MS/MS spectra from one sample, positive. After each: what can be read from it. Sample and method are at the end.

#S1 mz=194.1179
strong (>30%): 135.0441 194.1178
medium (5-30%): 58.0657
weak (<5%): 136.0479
Precursor loses C3H9N to 135.0441. Tentatively (4-carboxyphenyl)methyl-trimethylazanium, C[N+](C)(C)Cc1ccc(C(=O)O)cc1 (C11H16NO2, [M]+). Estimated probability 0.58. Elutes at 2 s.
Chance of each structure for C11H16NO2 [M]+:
  (4-carboxyphenyl)methyl-trimethylazanium, C[N+](C)(C)Cc1ccc(C(=O)O)cc1 58%
  (3-carboxyphenyl)methyl-trimethylazanium, C[N+](C)(C)Cc1cccc(C(=O)O)c1 6%
  none of these 36%

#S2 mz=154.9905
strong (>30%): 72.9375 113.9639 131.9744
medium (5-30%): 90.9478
Reads as inorganic or metal-containing ion. Estimated probability 0.80. Elutes at 3 s.

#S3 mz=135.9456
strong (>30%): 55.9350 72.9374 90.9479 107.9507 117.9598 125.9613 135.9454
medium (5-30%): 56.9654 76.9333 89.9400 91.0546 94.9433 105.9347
Reads as inorganic or metal-containing ion. Estimated probability 0.80. Elutes at 4 s.

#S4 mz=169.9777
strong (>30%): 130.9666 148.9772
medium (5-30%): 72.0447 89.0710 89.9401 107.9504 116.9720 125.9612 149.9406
Reads as inorganic or metal-containing ion. Estimated probability 0.80. Elutes at 4 s.

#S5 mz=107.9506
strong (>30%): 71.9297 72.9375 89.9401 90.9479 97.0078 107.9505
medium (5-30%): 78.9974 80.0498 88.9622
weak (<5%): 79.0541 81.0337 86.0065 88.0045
Reads as inorganic or metal-containing ion. Estimated probability 0.80. Elutes at 5 s.

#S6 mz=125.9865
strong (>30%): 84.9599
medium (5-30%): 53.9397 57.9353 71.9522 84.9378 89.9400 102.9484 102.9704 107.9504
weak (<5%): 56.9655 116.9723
Reads as inorganic or metal-containing ion. Estimated probability 0.80. Elutes at 5 s.

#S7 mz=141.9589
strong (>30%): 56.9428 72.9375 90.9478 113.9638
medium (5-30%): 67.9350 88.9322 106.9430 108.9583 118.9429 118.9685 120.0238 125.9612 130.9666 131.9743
Reads as inorganic or metal-containing ion. Estimated probability 0.80. Elutes at 7 s.

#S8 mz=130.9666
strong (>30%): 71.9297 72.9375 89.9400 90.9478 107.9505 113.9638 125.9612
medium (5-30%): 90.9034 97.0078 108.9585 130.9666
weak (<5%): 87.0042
Reads as inorganic or metal-containing ion. Estimated probability 0.80. Elutes at 7 s.

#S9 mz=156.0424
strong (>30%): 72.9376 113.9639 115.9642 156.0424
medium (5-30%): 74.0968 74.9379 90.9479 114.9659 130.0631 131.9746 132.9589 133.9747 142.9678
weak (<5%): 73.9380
Reads as inorganic or metal-containing ion. This scan alone may not settle the call. Estimated probability 0.78. Elutes at 9 s.

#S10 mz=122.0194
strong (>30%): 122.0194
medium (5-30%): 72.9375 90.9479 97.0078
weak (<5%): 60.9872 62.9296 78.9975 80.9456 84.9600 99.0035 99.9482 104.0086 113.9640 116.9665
Probably not a sample metabolite as such: magnesium adduct ion, MgC3H7O2Na+. This scan alone may not settle the call. Estimated probability 0.71. Elutes at 10 s.

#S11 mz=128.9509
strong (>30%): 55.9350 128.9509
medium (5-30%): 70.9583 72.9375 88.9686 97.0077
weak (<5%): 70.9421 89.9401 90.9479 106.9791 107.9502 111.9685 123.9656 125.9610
Reads as inorganic or metal-containing ion. Estimated probability 0.80. Elutes at 11 s.

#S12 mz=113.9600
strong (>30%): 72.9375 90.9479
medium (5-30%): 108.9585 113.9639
Reads as inorganic or metal-containing ion. Estimated probability 0.80. Elutes at 13 s.

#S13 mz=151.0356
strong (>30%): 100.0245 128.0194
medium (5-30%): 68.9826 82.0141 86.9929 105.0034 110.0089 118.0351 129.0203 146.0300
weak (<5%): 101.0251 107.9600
Probably not a sample metabolite as such: magnesium adduct ion, MgC5H7N2O2+. Estimated probability 0.79. Elutes at 13 s.

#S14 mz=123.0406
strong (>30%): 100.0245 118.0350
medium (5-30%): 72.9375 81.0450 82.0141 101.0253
Probably not a sample metabolite as such: magnesium adduct ion, MgC4H7N2O+. Estimated probability 0.89. Elutes at 13 s.

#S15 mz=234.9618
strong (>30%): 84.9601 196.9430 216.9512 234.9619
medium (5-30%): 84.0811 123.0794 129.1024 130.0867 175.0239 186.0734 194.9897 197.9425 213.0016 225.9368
Reads as inorganic or metal-containing ion. This scan alone may not settle the call. Estimated probability 0.78. Elutes at 14 s.

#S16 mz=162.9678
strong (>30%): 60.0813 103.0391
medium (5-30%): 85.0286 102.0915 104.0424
Reads as inorganic or metal-containing ion. This scan alone may not settle the call. Estimated probability 0.78. Elutes at 14 s.

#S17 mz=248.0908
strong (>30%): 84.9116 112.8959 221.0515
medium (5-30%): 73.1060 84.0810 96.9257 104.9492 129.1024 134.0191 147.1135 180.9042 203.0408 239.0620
Small ions: 129.1024 C6H13N2O+, 84.0810 C5H10N+. Elutes at 14 s.

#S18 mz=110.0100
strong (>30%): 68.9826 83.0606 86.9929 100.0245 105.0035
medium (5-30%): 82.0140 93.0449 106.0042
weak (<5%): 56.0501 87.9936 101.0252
Precursor loses CO to 82.0140. Elutes at 14 s.

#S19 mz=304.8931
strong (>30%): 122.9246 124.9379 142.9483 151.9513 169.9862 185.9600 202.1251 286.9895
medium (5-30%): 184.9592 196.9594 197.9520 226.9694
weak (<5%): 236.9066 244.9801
Reads as inorganic or metal-containing ion. Estimated probability 0.80. Elutes at 14 s.

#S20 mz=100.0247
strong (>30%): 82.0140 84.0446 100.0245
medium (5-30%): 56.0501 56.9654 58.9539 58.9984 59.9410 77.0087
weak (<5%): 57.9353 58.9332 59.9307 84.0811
Precursor loses H2O to 82.0140. Elutes at 15 s.

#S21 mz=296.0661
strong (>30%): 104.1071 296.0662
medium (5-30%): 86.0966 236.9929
Precursor loses C3H9N to 236.9929. Likely Glycero-3-phosphocholine, C[N+](C)(C)CCOP(=O)([O-])OCC(O)CO (C8H20NO6P, [M+K]+). Class: Glycerophospholipids. Estimated probability 0.87. Elutes at 16 s.
Chance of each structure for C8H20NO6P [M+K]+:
  Glycero-3-phosphocholine, C[N+](C)(C)CCOP(=O)([O-])OCC(O)CO 87%
  none of these 13%

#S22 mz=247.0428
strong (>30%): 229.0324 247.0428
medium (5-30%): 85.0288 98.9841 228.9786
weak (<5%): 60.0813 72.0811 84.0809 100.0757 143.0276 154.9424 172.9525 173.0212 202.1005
Precursor loses H2O to 229.0324. Ion C7H12NaO8+, likely [M+Na]+ of C7H12O8; structure open. Estimated probability 0.79. Elutes at 19 s.
Chance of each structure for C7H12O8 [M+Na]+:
  2,3-dihydroxy-3-(3,4,5-trihydroxyoxolan-2-yl)propanoic acid, O=C(O)C(O)C(O)C1OC(O)C(O)C1O 6%
  O=C(O)C1OC(O)(CO)C(O)C(O)C1O 4%
  3,4,5,6,7-pentahydroxy-2-oxoheptanoic acid, O=C(O)C(=O)C(O)C(O)C(O)C(O)CO 4%
  none of these 86%

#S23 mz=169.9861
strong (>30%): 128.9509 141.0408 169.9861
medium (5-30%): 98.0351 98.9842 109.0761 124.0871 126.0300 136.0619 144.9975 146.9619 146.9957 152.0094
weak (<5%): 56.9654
Reads as inorganic or metal-containing ion. This scan alone may not settle the call. Estimated probability 0.78. Elutes at 19 s.

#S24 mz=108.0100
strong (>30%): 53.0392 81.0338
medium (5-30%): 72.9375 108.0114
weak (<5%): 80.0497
Unassigned. Elutes at 19 s.

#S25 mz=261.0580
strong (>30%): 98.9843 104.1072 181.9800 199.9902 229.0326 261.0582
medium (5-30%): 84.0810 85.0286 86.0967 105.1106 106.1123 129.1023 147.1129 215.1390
Precursor loses CH4O to 229.0326. Small ions: 85.0286 C4H5O2+. Elutes at 20 s.

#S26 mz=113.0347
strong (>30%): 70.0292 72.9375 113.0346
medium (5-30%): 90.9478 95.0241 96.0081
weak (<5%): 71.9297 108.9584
Precursor loses NH3 to 96.0081, H2O to 95.0241, HNCO to 70.0292. Likely Uracil, O=c1cc[nH]c(=O)[nH]1 (C4H4N2O2, [M+H]+). Elutes at 20 s.

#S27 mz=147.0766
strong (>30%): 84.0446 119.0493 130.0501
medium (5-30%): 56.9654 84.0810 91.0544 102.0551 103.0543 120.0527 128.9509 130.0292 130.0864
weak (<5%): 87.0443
Precursor loses NH3 to 130.0501, CH3NO to 102.0551. The ion is C5H11N2O3+. Estimated probability 1.00. Elutes at 21 s.

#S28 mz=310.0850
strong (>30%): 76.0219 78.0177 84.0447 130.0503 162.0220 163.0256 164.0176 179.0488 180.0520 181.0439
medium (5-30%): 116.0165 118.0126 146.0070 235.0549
Small ions: 130.0503 C5H8NO3+, 84.0447 C4H6NO+. Elutes at 22 s.

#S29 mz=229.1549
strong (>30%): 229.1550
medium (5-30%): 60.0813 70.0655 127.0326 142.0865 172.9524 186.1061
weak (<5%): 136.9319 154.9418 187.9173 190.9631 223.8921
The ion is C11H21N2O3+. This scan alone may not settle the call. Elutes at 24 s.

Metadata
Sample origin: Mus musculus
Mass spectrometer: Q Exactive
Preparation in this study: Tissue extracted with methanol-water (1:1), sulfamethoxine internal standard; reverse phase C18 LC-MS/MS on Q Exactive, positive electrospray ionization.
Extract: methanol-water (1:1)
Sex: female
Material: bladder
Method: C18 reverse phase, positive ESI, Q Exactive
Project: ABX 3D Mouse Plates 17-21
